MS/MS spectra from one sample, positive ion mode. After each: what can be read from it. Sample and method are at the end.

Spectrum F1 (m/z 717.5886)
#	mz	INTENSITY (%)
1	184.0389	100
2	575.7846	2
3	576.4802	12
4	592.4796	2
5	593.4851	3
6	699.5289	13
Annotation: Ion formula probably C40H82N2O6P+. This scan alone may not settle the call. Retention time: 1159 s.

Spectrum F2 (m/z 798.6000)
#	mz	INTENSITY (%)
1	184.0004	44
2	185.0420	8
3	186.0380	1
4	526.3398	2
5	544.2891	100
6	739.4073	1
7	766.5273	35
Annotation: Ion formula probably C45H85NO8P+. This scan alone may not settle the call. Much of the strong signal is not assigned to this ion. Retention time: 1161 s.

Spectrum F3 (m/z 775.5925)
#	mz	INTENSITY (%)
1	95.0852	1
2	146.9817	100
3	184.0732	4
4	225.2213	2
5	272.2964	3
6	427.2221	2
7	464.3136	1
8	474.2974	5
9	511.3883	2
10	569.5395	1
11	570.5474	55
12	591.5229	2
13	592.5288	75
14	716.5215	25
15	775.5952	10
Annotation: Ion formula probably C42H84N2O8P+. This scan alone may not settle the call. (p = 0.78). Retention time: 1163 s.
Peaks: 775.5952 C42H84N2O8P+ (precursor) | 716.5215 C39H75NO8P+ | 592.5288 C37H70NO4+ | 474.2974 C24H45NO6P+ | 184.0732 C5H15NO4P+

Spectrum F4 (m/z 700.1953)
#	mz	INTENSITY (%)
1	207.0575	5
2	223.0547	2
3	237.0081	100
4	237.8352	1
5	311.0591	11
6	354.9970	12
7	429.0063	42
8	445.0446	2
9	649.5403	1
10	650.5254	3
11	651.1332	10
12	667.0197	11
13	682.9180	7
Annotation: Reads as siloxane background ion. This scan alone may not settle the call. (p = 0.93). Retention time: 1167 s.

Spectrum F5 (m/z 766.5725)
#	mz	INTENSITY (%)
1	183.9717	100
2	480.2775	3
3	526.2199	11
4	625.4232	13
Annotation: Ion formula probably C44H81NO7P+. Much of the strong signal is not assigned to this ion. Retention time: 1175 s.

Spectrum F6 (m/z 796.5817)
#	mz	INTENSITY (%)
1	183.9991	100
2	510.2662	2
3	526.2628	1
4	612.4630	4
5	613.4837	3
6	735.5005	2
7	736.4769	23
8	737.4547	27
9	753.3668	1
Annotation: Ion formula probably C45H83NO8P+. This scan alone may not settle the call. Retention time: 1180 s.

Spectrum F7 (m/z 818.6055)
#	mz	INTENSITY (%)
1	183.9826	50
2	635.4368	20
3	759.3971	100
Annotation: Ion formula probably C48H85NO7P+. This scan alone may not settle the call. Much of the strong signal is not assigned to this ion. Retention time: 1182 s.

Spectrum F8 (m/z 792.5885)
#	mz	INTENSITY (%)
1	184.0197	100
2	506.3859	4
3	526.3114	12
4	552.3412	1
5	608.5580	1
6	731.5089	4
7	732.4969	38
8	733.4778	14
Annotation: Ion formula probably C46H83NO7P+. This scan alone may not settle the call. Much of the strong signal is not assigned to this ion. Retention time: 1192 s.

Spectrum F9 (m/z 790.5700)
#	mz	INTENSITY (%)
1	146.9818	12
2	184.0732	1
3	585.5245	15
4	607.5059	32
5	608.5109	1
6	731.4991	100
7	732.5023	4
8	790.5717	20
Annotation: C44H82NNaO7P+; most likely C44H82NO7P as [M+Na]+. No structure assigned. Class: Glycerophospholipids. (p = 0.77). Retention time: 1194 s.
Peaks: 790.5717 C44H82NNaO7P+ (precursor) | 731.4991 C41H73NaO7P+ | 585.5245 C39H69O3+ | 146.9818 C2H5NaO4P+

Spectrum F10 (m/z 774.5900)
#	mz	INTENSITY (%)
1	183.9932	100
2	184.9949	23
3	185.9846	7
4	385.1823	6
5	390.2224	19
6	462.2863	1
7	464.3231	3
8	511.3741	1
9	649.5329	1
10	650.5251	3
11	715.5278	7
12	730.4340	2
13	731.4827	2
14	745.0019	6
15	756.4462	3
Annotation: Ion formula probably C46H80NO8+. This scan alone may not settle the call. Much of the strong signal is not assigned to this ion. Retention time: 1196 s.

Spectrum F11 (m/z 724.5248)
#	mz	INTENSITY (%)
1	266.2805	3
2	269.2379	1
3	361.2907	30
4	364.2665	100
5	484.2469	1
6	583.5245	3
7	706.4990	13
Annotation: Ion formula probably C41H75NO7P+. Retention time: 1205 s.

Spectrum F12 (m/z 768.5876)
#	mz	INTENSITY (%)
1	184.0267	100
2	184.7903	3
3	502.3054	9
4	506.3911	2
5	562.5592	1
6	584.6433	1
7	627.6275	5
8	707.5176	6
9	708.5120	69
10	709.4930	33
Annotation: Ion formula probably C44H83NO7P+. This scan alone may not settle the call. Retention time: 1213 s.

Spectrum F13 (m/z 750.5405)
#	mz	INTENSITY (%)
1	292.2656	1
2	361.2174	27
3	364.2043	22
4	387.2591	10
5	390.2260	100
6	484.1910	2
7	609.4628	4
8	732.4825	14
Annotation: Ion formula probably C43H77NO7P+. This scan alone may not settle the call. Retention time: 1215 s.

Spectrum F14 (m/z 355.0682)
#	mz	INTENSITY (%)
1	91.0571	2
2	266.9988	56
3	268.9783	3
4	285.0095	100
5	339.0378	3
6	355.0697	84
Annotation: Reads as siloxane background ion. (p = 0.95). Retention time: 1217 s.

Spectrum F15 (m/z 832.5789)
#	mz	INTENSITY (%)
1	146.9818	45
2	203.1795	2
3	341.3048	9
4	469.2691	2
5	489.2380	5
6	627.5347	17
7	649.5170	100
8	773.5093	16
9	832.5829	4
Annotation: A weak lead: PC 38:4, C46H84NO8P, [M+Na]+. (p = 0.50). Retention time: 1237 s.
Peaks: 832.5829 C46H84NNaO8P+ (precursor) | 773.5093 C43H75NaO8P+ | 627.5347 C41H71O4+ | 489.2380 C25H39NaO6P+ | 341.3048 C21H41O3+ | 146.9818 C2H5NaO4P+

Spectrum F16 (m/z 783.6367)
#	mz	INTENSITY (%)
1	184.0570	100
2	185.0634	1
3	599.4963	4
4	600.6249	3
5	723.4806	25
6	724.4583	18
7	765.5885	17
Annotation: Ion formula probably C45H88N2O6P+. This scan alone may not settle the call. Much of the strong signal is not assigned to this ion. Retention time: 1241 s.

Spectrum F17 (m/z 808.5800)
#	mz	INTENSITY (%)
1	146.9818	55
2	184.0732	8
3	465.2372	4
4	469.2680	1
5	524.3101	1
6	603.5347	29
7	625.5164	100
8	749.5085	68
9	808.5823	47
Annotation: Ion formula probably C44H84NNaO8P+. Class: Glycerophospholipids. (p = 0.64). Retention time: 1258 s.
Peaks: 808.5823 C44H84NNaO8P+ (precursor) | 749.5085 C41H75NaO8P+ | 603.5347 C39H71O4+ | 146.9818 C2H5NaO4P+

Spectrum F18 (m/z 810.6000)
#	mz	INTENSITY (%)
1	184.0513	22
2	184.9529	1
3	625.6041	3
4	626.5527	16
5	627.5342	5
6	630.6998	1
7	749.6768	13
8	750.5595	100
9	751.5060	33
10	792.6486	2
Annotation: Ion formula probably C46H85NO8P+. This scan alone may not settle the call. Retention time: 1260 s.

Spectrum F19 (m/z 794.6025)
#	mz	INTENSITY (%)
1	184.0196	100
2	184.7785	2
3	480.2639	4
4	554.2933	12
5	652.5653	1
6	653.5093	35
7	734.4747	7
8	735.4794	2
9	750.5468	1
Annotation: Ion formula probably C46H85NO7P+. This scan alone may not settle the call. Much of the strong signal is not assigned to this ion. Retention time: 1260 s.

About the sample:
Organism: Homo sapiens
Mass spectrometer: LTQ Velos ETD
Method: LC-MS/MS lipidomics, positive mode
Clinical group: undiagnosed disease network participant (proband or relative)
Material: blood plasma
Study: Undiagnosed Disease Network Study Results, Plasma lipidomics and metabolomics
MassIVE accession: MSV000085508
